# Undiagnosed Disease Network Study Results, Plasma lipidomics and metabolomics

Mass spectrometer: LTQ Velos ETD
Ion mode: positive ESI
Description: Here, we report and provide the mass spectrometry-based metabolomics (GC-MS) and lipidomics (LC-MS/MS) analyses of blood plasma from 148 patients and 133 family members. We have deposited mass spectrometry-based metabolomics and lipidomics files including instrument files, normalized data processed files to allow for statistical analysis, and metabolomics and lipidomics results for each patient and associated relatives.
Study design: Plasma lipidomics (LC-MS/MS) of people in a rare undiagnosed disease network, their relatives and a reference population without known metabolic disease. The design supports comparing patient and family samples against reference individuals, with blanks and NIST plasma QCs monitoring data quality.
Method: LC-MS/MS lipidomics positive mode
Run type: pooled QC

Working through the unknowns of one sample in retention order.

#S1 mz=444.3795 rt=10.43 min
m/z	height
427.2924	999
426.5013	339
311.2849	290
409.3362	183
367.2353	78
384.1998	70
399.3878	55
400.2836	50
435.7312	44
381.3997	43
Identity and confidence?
Reads as siloxane background ion. A better scan would help confirm this. Estimated probability 0.93.

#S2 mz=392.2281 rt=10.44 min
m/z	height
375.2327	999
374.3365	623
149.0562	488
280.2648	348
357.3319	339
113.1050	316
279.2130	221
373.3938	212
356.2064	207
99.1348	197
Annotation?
Tentative composition C18H34NO8+. A better scan would help confirm this.

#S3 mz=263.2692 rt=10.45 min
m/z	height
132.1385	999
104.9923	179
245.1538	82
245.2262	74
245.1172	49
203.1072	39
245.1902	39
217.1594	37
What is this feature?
Tentative composition C14H35N2O2+. Estimated probability 0.74.
Peaks: 132.1385 C7H18NO+ (loss of C7H17NO)

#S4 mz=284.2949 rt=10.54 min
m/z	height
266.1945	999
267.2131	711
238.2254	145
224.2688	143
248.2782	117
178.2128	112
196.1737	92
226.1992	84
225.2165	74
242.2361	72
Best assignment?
Tentative composition C18H38NO+.

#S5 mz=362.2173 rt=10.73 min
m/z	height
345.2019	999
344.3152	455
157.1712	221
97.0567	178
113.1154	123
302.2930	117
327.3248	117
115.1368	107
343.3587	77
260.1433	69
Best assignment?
The ion is C17H32NO7+. A better scan would help confirm this.

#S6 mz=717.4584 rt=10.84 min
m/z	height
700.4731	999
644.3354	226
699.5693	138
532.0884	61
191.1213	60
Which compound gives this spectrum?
Tentative composition C42H61N4O6+. A better scan would help confirm this. Some main peaks are unassigned, so the spectrum may be mixed.

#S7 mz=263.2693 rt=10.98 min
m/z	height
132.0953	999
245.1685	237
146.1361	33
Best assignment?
Tentative composition C14H35N2O2+. A better scan would help confirm this. Some main peaks are unassigned, so the spectrum may be mixed.

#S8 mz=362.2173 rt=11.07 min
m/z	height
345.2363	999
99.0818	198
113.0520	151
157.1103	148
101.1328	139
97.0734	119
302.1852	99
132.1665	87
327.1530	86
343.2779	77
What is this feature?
The ion is C17H32NO7+. A better scan would help confirm this.

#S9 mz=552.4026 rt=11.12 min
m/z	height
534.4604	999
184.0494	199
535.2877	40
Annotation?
Tentative composition C28H59NO7P+. Some main peaks are unassigned, so the spectrum may be mixed.

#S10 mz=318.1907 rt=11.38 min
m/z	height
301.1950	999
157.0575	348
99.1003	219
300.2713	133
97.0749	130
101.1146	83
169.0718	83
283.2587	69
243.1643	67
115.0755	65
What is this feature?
The ion is C15H28NO6+. A better scan would help confirm this. Some main peaks are unassigned, so the spectrum may be mixed.

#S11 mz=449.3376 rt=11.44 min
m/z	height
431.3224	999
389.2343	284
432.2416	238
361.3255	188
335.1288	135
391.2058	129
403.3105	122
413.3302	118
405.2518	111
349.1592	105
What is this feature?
Tentative composition C26H45N2O4+.

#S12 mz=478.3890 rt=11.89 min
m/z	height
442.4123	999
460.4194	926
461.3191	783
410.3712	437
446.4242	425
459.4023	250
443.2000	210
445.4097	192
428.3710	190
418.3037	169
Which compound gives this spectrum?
Tentative composition C29H52NO4+. Some main peaks are unassigned, so the spectrum may be mixed.

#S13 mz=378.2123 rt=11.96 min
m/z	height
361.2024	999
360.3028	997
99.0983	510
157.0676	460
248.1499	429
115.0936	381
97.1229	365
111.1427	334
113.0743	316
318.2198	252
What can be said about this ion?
No annotation.

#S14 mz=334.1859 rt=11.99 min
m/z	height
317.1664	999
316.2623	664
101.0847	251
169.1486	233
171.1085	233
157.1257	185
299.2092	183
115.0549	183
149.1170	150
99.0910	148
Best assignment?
The ion is C15H28NO7+. A better scan would help confirm this.

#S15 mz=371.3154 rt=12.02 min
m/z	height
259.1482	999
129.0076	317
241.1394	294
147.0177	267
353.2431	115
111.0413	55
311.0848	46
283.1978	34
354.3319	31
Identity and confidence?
The ion is C22H43O4+. A better scan would help confirm this. Some main peaks are unassigned, so the spectrum may be mixed.
